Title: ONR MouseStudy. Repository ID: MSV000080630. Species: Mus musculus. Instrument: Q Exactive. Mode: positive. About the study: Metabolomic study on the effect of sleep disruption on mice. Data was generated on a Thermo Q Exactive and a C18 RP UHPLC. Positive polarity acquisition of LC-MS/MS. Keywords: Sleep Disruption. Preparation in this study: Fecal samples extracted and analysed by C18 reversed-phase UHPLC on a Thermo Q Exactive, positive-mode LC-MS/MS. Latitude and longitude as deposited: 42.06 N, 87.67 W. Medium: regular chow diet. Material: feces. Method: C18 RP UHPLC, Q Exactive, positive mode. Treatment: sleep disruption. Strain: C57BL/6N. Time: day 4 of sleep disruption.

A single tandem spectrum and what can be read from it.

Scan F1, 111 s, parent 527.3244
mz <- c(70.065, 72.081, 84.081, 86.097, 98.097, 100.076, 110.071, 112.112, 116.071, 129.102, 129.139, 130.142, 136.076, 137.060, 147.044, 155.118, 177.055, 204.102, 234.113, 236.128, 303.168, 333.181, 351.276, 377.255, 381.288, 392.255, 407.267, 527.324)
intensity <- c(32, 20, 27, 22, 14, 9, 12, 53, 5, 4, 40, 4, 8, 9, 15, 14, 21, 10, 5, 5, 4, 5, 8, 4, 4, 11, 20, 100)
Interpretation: Fragments with one fitting formula: 155.118 C8H15N2O+, 136.076 C8H10NO+, 129.139 C7H17N2+, 116.071 C5H10NO2+, 112.112 C7H14N+, 110.071 C5H8N3+, 100.076 C5H10NO+, 98.097 C6H12N+, 86.097 C5H12N+, 84.081 C5H10N+, 72.081 C4H10N+, 70.065 C4H8N+. Possible markers: 136.076 (tyrosine immonium), 110.071 (histidine immonium), 86.097 (leucine or isoleucine immonium). Candidate ion formulas, none certain: C27H48N2O6P+ 0.36. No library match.
